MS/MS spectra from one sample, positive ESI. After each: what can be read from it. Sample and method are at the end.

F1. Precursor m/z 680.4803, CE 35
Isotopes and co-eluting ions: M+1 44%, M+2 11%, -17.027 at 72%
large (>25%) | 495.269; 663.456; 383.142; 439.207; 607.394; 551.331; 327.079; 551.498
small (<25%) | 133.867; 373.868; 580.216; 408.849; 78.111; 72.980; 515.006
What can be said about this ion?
Ion C42H67NO4P+, likely [M+NH4]+ of C42H63O4P; structure open. Confidence 0.83. tR 53 s.
Peaks:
  327.079 = C18H16O4P+
  383.142 = C22H24O4P+
  439.207 = C26H32O4P+
  495.269 = C30H40O4P+
  551.331 = C34H48O4P+
  607.394 = C38H56O4P+ loss of C4H11N
  663.456 = C42H64O4P+ loss of NH3
Possible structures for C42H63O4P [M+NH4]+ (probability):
  Tris(2,4-di-tert-butylphenyl)phosphate, CC(C)(C)c1ccc(OP(=O)(Oc2ccc(C(C)(C)C)cc2C(C)(C)C)Oc2ccc(C(C)(C)C)cc2C(C)(C)C)c(C(C)(C)C)c1: 0.30
  not listed: 0.70

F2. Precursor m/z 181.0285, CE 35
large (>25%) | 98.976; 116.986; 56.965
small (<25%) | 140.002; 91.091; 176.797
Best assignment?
Reads as inorganic or metal-containing ion. Confidence 0.80. tR 53 s.

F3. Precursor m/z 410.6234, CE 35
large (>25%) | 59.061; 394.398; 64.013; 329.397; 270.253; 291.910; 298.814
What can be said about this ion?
Reads as inorganic or metal-containing ion. This scan alone may not settle the call. Confidence 0.78. tR 54 s.

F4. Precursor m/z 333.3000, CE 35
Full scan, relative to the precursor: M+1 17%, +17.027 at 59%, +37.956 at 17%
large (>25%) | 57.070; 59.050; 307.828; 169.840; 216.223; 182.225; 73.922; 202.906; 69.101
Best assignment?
Ion formula probably C19H41O4+. Much of the strong signal is not assigned to this ion. tR 54 s.

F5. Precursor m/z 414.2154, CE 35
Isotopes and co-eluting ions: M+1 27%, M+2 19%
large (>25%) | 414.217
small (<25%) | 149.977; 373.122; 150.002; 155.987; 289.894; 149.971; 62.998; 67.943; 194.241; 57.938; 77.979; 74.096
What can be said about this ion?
Ion formula C21H33KN3O3+; adduct and structure open. Another ion of the same compound would help confirm this. Much of the strong signal is not assigned to this ion. tR 54 s.

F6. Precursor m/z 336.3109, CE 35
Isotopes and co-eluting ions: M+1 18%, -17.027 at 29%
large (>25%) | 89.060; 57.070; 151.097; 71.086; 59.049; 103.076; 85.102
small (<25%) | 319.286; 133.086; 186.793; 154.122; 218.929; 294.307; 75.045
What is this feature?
Likely Triethylene Glycol Monododecyl Ether, CCCCCCCCCCCCOCCOCCOCCO or a close isomer (C18H38O4, [M+NH4]+). Likely class: Organooxygen compounds. Confidence 0.75. tR 56 s.
Peaks:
  57.070 = C4H9+
  59.049 = C3H7O+
  71.086 = C5H11+
  75.045 = C3H7O2+
  85.102 = C6H13+
  103.076 = C5H11O2+
  151.097 = C6H15O4+
  319.286 = C18H39O4+ loss of NH3
Possible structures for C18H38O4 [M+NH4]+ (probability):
  Triethylene Glycol Monododecyl Ether, CCCCCCCCCCCCOCCOCCOCCO: 0.75
  2-[2-[2-(10-methylundecoxy)ethoxy]ethoxy]ethanol, CC(C)CCCCCCCCCOCCOCCOCCO: 0.03
  not listed: 0.22

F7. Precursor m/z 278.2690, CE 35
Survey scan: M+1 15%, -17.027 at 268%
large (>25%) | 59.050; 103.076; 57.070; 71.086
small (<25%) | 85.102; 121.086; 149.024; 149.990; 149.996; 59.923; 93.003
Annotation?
[M+NH4]+ of C15H32O3; a weak lead is 1-[2-(2-methoxyethoxy)ethoxy]decane, CCCCCCCCCCOCCOCCOC or something close to it. Likely class: Organooxygen compounds. Confidence 0.52. tR 57 s.
Peaks:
  57.070 = C4H9+
  59.050 = C3H7O+
  71.086 = C5H11+
  85.102 = C6H13+
  103.076 = C5H11O2+
  121.086 = C5H13O3+
Possible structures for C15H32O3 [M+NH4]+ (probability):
  1-[2-(2-methoxyethoxy)ethoxy]decane, CCCCCCCCCCOCCOCCOC: 0.52
  2-(1-decoxypropan-2-yloxy)ethanol, CCCCCCCCCCOCC(C)OCCO: 0.04
  not listed: 0.44

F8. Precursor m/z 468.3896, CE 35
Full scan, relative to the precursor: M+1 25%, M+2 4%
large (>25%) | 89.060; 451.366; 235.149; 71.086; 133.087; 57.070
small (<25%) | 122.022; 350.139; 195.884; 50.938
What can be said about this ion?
[M+NH4]+ of C24H50O7; a weak lead is Hexaethylene glycol monododecyl ether, CCCCCCCCCCCCOCCOCCOCCOCCOCCOCCO or something close to it. Likely class: Organooxygen compounds. Confidence 0.60. tR 59 s.
Peaks:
  57.070 = C4H9+
  71.086 = C5H11+
  451.366 = C24H51O7+ loss of NH3
Possible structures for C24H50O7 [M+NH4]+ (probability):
  Hexaethylene glycol monododecyl ether, CCCCCCCCCCCCOCCOCCOCCOCCOCCOCCO: 0.60
  not listed: 0.40

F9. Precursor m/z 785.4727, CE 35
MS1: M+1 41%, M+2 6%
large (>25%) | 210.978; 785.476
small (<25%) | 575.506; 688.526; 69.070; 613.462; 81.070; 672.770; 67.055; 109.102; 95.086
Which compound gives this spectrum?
Ion formula probably C40H75KO10P+. tR 59 s.
Peaks:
  210.978 = C3H9KO6P+
  575.506 = C37H67O4+
  785.476 = C40H75KO10P+ (precursor)

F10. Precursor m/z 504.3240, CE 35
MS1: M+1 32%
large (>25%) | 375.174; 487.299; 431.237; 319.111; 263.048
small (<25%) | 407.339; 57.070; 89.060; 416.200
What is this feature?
Tentatively CC(C)(C)c1cc2c(c(C(C)(C)C)c1)OP(=O)(O)Oc1c(cc(C(C)(C)C)cc1C(C)(C)C)C2 (C29H43O4P, [M+NH4]+). Confidence 0.63. tR 59 s.
Peaks:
  57.070 = C4H9+
  263.048 = C13H12O4P+
  319.111 = C17H20O4P+
  375.174 = C21H28O4P+
  431.237 = C25H36O4P+ loss of C4H11N
  487.299 = C29H44O4P+ loss of NH3
Possible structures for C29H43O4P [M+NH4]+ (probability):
  CC(C)(C)c1cc2c(c(C(C)(C)C)c1)OP(=O)(O)Oc1c(cc(C(C)(C)C)cc1C(C)(C)C)C2: 0.63
  not listed: 0.37

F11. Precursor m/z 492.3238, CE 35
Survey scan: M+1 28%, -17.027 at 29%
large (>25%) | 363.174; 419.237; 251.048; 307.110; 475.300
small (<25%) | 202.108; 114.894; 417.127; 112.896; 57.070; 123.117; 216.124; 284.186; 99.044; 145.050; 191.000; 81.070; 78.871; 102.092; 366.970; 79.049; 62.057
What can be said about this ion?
Ion formula probably C28H47NO4P+. Confidence 0.58. tR 60 s.
Peaks:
  57.070 = C4H9+
  81.070 = C6H9+
  123.117 = C9H15+
  251.048 = C12H12O4P+
  307.110 = C16H20O4P+
  363.174 = C20H28O4P+
  419.237 = C24H36O4P+ loss of C4H11N
  475.300 = C28H44O4P+ loss of NH3
Possible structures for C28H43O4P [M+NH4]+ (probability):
  bis(2,4-ditert-butylphenyl) hydrogen phosphate, CC(C)(C)c1ccc(OP(=O)(O)Oc2ccc(C(C)(C)C)cc2C(C)(C)C)c(C(C)(C)C)c1: 0.41
  not listed: 0.59

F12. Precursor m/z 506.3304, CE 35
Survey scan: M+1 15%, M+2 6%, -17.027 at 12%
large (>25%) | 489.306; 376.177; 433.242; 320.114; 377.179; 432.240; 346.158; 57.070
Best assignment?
Ion formula probably C29H47NO4P+. What was isolated is the M+2 isotope of that ion. tR 61 s.

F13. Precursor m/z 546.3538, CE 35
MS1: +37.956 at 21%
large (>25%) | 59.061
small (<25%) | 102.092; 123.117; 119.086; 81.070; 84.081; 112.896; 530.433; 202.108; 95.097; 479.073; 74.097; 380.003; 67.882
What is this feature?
Ranked ion formulas (unconfirmed): C30H48N3O6+, score 0.35. tR 61 s.

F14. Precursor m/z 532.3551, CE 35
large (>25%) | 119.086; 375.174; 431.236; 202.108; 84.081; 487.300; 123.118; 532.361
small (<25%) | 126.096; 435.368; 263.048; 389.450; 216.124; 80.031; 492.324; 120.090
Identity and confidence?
Precursor loses C2H7N to 487.300. Ranked ion formulas (unconfirmed): C31H51NO4P+, score 0.39. The spectrum may be mixed. tR 62 s.

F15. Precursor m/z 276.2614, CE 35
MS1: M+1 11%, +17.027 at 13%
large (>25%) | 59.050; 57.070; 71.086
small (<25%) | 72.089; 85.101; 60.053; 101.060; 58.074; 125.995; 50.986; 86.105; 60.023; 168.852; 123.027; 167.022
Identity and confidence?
Ion C16H35O3+, likely [M+H]+ of C16H34O3; structure open. What was isolated is the M+1 isotope of that ion. Confidence 0.92. tR 62 s.

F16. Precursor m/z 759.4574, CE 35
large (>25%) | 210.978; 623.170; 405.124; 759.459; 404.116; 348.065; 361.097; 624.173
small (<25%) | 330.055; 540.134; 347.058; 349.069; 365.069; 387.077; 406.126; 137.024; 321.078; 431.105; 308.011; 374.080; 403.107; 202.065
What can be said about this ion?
Ion formula probably C38H73KO10P+. The spectrum may be mixed. tR 63 s.
Peaks:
  137.024 = C7H5O3+
  210.978 = C3H9KO6P+
  361.097 = C17H23KO4P+
  387.077 = C18H21KO5P+
  404.116 = C19H26KO5P+•
  405.124 = C19H27KO5P+
  759.459 = C38H73KO10P+ (precursor)

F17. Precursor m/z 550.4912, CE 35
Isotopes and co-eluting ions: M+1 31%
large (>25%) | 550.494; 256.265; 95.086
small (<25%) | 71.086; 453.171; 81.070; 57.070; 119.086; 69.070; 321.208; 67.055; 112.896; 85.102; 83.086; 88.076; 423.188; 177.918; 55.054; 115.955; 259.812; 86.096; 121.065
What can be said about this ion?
Ion formula C35H65O4+; adduct and structure open. Likely class: Glycerolipids. What was isolated is the M+1 isotope of that ion. Confidence 0.98. tR 63 s.

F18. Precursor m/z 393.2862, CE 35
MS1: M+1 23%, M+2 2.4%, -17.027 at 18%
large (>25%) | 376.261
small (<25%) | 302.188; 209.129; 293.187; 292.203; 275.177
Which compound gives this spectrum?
Tentatively CC(C)(C)C(=O)Nc1cc(NC(=O)C(C)(C)C)cc(NC(=O)C(C)(C)C)c1 (C21H33N3O3, [M+NH4]+). Likely class: Benzene and substituted derivatives. Confidence 0.66. tR 70 s.
Peaks:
  209.129 = C11H17N2O2+
  293.187 = C16H25N2O3+
  376.261 = C21H34N3O3+ loss of NH3
Possible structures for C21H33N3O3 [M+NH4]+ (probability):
  CC(C)(C)C(=O)Nc1cc(NC(=O)C(C)(C)C)cc(NC(=O)C(C)(C)C)c1: 0.66
  N-[3,5-bis(2-methylbutanoylamino)phenyl]-2-methylbutanamide, CCC(C)C(=O)Nc1cc(NC(=O)C(C)CC)cc(NC(=O)C(C)CC)c1: 0.05
  not listed: 0.29

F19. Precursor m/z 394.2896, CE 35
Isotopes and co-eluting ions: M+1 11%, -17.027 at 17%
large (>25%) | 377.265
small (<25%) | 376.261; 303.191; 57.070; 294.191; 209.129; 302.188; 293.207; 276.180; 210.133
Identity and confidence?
Ion formula probably C21H37N4O3+. What was isolated is the M+1 isotope of that ion. tR 70 s.

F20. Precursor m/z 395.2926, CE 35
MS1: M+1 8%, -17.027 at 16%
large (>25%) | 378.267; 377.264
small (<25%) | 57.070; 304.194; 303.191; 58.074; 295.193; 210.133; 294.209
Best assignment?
Ion formula probably C21H37N4O3+. What was isolated is the M+2 isotope of that ion. tR 70 s.

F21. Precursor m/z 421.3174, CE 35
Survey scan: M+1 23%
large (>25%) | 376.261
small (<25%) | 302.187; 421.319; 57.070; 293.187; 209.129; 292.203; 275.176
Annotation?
Precursor loses C2H7N to 376.261. Ranked ion formulas (unconfirmed): C23H41N4O3+, score 0.84. If right, neutral C23H40N4O3, [M+H]+. Under C23H41N4O3+: fragment formulas: 376.261 C21H34N3O3+, 57.070 C4H9+. tR 70 s.

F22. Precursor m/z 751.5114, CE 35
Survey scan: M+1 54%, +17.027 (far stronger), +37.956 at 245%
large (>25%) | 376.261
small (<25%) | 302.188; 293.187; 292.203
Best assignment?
Tentatively CC(C)(C)C(=O)Nc1cc(NC(=O)C(C)(C)C)cc(NC(=O)C(C)(C)C)c1 (C21H33N3O3, [2M+H]+). Another ion of the same compound would help confirm this. Confidence 0.56. tR 71 s.
Peaks:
  302.188 = C17H24N3O2+
  376.261 = C21H34N3O3+

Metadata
Species: Vibrio cholerae
Instrument: Thermo Fusion Orbitrap
Material: bacterial cells
Strain: N16961 background
Method: hilic pos
Run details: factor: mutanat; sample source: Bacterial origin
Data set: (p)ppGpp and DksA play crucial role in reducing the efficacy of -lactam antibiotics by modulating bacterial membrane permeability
